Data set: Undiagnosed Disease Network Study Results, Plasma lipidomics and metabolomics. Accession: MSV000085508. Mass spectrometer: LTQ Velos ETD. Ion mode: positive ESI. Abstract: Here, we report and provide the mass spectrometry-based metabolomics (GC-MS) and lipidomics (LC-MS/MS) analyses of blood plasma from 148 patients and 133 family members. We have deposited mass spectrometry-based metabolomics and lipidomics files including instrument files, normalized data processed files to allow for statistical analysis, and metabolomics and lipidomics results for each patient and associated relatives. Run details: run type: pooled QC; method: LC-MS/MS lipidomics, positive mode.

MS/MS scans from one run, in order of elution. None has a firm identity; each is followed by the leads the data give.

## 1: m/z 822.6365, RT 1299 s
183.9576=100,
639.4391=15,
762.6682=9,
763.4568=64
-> Ion formula probably C48H89NO7P+. This scan alone may not settle the call. Much of the strong signal is not assigned to this ion.

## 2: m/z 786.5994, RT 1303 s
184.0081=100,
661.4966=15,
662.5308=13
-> Ion formula probably C44H85NO8P+.

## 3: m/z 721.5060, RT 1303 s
184.0370=100 = C8H8O5+•,
185.0198=17,
633.4406=7,
639.5576=4,
643.7275=5,
661.3421=18,
702.6178=4,
703.5485=19,
704.5061=12,
715.5781=4,
721.4968=34
-> Ion formula probably C38H73O12+. This scan alone may not settle the call.

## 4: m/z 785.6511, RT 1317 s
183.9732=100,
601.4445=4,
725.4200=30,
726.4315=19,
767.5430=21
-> Ion formula probably C45H90N2O6P+. This scan alone may not settle the call. Much of the strong signal is not assigned to this ion.

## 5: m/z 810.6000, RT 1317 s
146.9818=92 = C2H5NaO4P+,
184.0733=41,
467.2539=4 = C23H41NaO6P+,
605.5511=45 = C39H73O4+,
606.5542=6,
627.5321=100,
628.5366=12,
751.5242=67 = C41H77NaO8P+ (loss of C3H9N),
752.5299=9,
810.5980=42 = C44H86NNaO8P+ (precursor)
-> Composition C44H86NNaO8P+; not identified further. This scan alone may not settle the call.

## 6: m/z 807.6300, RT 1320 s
146.9818=6 = C2H5NaO4P+,
504.3451=8 = C26H51NO6P+,
506.3601=5 = C26H53NO6P+,
624.5690=89,
748.5619=100 = C42H80NNaO6P+ (loss of C3H9N),
807.6351=23 = C45H89N2NaO6P+ (precursor)
-> A weak lead: SM 40:2;O2, C45H89N2O6P, [M+Na]+.

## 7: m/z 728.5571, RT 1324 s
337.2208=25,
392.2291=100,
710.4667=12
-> Ion formula probably C41H79NO7P+. This scan alone may not settle the call.

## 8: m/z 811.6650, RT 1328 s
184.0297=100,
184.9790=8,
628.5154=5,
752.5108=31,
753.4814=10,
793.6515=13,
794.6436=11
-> Ion formula probably C47H92N2O6P+. This scan alone may not settle the call.

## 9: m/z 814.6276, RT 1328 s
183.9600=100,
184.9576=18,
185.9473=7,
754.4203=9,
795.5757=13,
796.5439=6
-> Ion formula probably C46H89NO8P+. This scan alone may not settle the call. Much of the strong signal is not assigned to this ion.

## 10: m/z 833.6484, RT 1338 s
146.9818=10 = C2H5NaO4P+,
650.5845=100,
774.5778=28 = C44H82NNaO6P+ (loss of C3H9N)
-> Likely formula C47H91N2O6P ([M+Na]+, ion C47H91N2NaO6P+). Likely class: Sphingolipids.

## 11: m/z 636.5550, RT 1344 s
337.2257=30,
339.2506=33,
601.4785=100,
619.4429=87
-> Ion formula probably C39H74NO5+. This scan alone may not settle the call. Much of the strong signal is not assigned to this ion.

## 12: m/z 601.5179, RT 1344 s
93.0696=6 = C7H9+,
95.0853=20 = C7H11+,
97.1010=7 = C7H13+,
107.0854=5 = C8H11+,
109.1011=14 = C8H13+,
121.1012=12 = C9H13+,
123.1168=9 = C9H15+,
135.1169=11 = C10H15+,
149.1325=8 = C11H17+,
263.2371=13 = C18H31O+,
265.2526=8 = C18H33O+,
527.4832=8 = C36H63O2+ (loss of C3H6O2),
545.4934=13 = C36H65O3+ (loss of C3H4O),
601.5195=100 = C39H69O4+ (precursor)
-> Ion formula probably C39H69O4+.

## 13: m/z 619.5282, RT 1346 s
95.0853=30 = C7H11+,
97.1009=18 = C7H13+,
109.1010=25 = C8H13+,
111.1168=13 = C8H15+,
121.1011=18 = C9H13+,
123.1167=17 = C9H15+,
133.1013=10 = C10H13+,
135.1169=16 = C10H15+,
149.1325=13 = C11H17+,
509.4719=12 = C36H61O+ (loss of C3H10O4),
527.4822=72 = C36H63O2+ (loss of C3H8O3),
545.4932=74 = C36H65O3+ (loss of C3H6O2),
601.5193=49 = C39H69O4+ (loss of H2O),
619.5295=100 = C39H71O5+ (precursor)
-> Likely formula C39H70O5 ([M+H]+, ion C39H71O5+).

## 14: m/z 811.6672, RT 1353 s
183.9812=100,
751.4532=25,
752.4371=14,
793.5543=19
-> Composition C47H92N2O6P+; not identified further. This scan alone may not settle the call.

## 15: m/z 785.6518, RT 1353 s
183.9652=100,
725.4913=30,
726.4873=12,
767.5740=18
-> Ion formula probably C45H90N2O6P+. This scan alone may not settle the call.

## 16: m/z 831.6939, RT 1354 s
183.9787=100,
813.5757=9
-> Likely formula C47H95N2O7P ([M+H]+, ion C47H96N2O7P+). This scan alone may not settle the call.

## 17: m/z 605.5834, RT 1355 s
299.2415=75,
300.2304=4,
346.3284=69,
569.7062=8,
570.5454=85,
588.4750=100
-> Likely inorganic or metal-containing ion. This scan alone may not settle the call.

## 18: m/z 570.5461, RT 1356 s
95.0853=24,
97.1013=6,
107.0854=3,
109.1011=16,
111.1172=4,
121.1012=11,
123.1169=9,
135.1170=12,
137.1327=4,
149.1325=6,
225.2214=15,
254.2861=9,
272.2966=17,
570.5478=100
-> Low-mass fragments fit 149.1325 C11H17+, 137.1327 C10H17+, 135.1170 C10H15+, 123.1169 C9H15+, 121.1012 C9H13+, 111.1172 C8H15+, 109.1011 C8H13+, 107.0854 C8H11+, 97.1013 C7H13+, 95.0853 C7H11+. No formula scored well. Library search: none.

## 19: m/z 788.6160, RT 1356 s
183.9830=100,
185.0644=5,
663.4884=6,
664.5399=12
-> Ion formula probably C44H87NO8P+. This scan alone may not settle the call. Much of the strong signal is not assigned to this ion.

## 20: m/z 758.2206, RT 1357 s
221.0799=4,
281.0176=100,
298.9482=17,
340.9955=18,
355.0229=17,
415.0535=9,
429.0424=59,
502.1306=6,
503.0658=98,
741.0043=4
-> Likely siloxane background ion. This scan alone may not settle the call.

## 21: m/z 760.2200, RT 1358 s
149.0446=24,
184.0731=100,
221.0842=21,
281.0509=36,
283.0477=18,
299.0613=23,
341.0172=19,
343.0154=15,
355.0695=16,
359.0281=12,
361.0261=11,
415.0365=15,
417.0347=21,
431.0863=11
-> Low-mass fragments fit 149.0446 C5H9O5+. No formula scored well. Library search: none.

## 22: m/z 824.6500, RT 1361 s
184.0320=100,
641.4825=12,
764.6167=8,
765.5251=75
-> Ion formula probably C48H91NO7P+. This scan alone may not settle the call.

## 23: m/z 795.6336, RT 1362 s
146.9818=14 = C2H5NaO4P+,
612.5691=100,
736.5610=37 = C41H80NNaO6P+ (loss of C3H9N)
-> Likely formula C44H89N2O6P ([M+Na]+, ion C44H89N2NaO6P+). Likely class: Sphingolipids.

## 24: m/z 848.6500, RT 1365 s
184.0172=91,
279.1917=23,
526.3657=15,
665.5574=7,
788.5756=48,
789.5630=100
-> Ion formula probably C50H91NO7P+. This scan alone may not settle the call.

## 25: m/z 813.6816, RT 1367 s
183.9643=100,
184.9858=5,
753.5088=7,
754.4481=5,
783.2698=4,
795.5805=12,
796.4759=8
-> Ion formula probably C47H94N2O6P+. This scan alone may not settle the call. Much of the strong signal is not assigned to this ion.

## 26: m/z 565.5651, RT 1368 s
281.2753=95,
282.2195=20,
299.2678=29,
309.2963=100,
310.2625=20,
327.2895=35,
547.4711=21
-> Composition C36H73N2O2+; not identified further. This scan alone may not settle the call. Much of the strong signal is not assigned to this ion.

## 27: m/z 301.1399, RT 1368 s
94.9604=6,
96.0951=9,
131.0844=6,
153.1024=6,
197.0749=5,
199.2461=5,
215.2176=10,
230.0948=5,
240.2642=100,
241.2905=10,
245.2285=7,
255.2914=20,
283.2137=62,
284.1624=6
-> Ion formula probably C16H22NaO4+. This scan alone may not settle the call.

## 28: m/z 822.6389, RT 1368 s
146.9818=12,
184.0732=64 = C5H15NO4P+,
638.5843=15,
639.5873=100 = C47H75+ (loss of CH14NO7P),
763.5807=37
-> A weak lead: PC O-40:5, C48H88NO7P, [M+H]+.

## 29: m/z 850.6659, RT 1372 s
183.9925=100 = C7H5O4P+•
-> A weak lead: PC 42:3, C50H94NO8P, [M+H-H2O]+. This scan alone may not settle the call.
